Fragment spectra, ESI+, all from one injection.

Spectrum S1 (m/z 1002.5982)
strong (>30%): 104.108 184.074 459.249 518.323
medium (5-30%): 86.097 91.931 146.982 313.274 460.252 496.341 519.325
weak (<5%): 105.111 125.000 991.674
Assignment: Low-mass fragments fit 104.108 C5H14NO+, 86.097 C5H12N+. No confident formula. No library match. Retention 226 s.

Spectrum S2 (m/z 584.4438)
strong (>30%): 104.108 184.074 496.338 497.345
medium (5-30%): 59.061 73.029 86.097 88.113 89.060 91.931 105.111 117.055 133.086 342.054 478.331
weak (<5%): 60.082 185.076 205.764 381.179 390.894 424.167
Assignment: Low-mass fragments fit 117.055 C5H9O3+, 104.108 C5H14NO+, 89.060 C4H9O2+, 88.113 C5H14N+, 86.097 C5H12N+, 73.029 C3H5O2+, 59.061 C2H7N2+. Formula candidates: C33H63NO5P+ (73% of fragment height). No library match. Retention 234 s.

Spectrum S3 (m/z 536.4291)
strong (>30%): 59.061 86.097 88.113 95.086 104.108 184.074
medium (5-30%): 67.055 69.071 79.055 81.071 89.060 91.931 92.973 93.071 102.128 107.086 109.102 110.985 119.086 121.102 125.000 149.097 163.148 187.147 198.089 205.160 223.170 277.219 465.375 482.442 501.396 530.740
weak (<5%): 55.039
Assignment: Precursor loses H2O + NH3 to 501.396. Low-mass fragments fit 121.102 C9H13+, 119.086 C9H11+, 109.102 C8H13+, 107.086 C8H11+, 104.108 C5H14NO+, 102.128 C6H16N+, 95.086 C7H11+, 93.071 C7H9+, 89.060 C4H9O2+, 88.113 C5H14N+, 86.097 C5H12N+, 81.071 C6H9+, 79.055 C6H7+, 69.071 C5H9+, 67.055 C5H7+, 59.061 C2H7N2+. No confident formula. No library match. Retention 266 s.

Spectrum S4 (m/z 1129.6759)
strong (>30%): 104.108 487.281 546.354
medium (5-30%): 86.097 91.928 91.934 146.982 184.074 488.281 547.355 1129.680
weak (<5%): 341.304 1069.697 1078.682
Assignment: Low-mass fragments fit 104.108 C5H14NO+, 86.097 C5H12N+. No confident formula. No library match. Retention 299 s.

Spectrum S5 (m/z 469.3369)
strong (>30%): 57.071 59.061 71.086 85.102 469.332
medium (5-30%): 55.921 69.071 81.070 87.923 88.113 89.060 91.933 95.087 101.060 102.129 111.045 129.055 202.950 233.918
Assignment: Low-mass fragments fit 102.129 C6H16N+, 95.087 C7H11+, 89.060 C4H9O2+, 88.113 C5H14N+, 85.102 C6H13+, 81.070 C6H9+, 71.086 C5H11+, 69.071 C5H9+, 59.061 C2H7N2+, 57.071 C4H9+. No confident formula. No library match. Retention 307 s.

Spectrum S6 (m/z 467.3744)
strong (>30%): 59.061 69.071 [C5H9+] 71.086 [C5H11+] 81.070 [C6H9+] 83.086 [C6H11+] 95.086 [C7H11+] 139.112 [C9H15O+] 147.081 [C10H11O+] 431.353 [C28H47O3+ loss of 2 H2O]
medium (5-30%): 57.071 [C4H9+] 67.055 [C5H7+] 69.034 [C4H5O+] 73.029 [C3H5O2+] 79.055 [C6H7+] 83.050 [C5H7O+] 88.113 89.060 91.931 93.070 [C7H9+] 97.102 [C7H13+] 107.086 [C8H11+] 109.102 [C8H13+] 119.086 [C9H11+] 121.102 [C9H13+] 133.102 [C10H13+] 148.084 279.234 [C18H31O2+] 303.195 313.330 389.344 [C26H45O2+ loss of C2H6O3] 413.342 [C28H45O2+ loss of 3 H2O] 414.347 432.354 449.360
Assignment: Best ion formula, uncertain: C28H51O5+. A better scan would help confirm this. Retention 337 s.

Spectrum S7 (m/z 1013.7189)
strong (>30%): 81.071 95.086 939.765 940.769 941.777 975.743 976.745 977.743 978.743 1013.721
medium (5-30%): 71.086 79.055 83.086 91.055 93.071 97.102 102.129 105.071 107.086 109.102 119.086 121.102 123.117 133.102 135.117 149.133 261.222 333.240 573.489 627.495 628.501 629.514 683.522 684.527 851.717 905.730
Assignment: Precursor loses HCl to 977.743. Low-mass fragments fit 149.133 C11H17+, 133.102 C10H13+, 123.117 C9H15+, 121.102 C9H13+, 119.086 C9H11+, 109.102 C8H13+, 107.086 C8H11+, 105.071 C8H9+, 102.129 C6H16N+, 97.102 C7H13+, 95.086 C7H11+, 93.071 C7H9+, 91.055 C7H7+, 83.086 C6H11+, 81.071 C6H9+, 79.055 C6H7+, 71.086 C5H11+. No confident formula. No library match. Retention 898 s.

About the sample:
Sample origin: Homo sapiens
Acquired on: Q-Exactive
Preparation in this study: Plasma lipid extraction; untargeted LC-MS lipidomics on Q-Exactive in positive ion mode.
Clinical group: normal control
Material: plasma
Method: positive mode LC-MS, Q-Exactive
Data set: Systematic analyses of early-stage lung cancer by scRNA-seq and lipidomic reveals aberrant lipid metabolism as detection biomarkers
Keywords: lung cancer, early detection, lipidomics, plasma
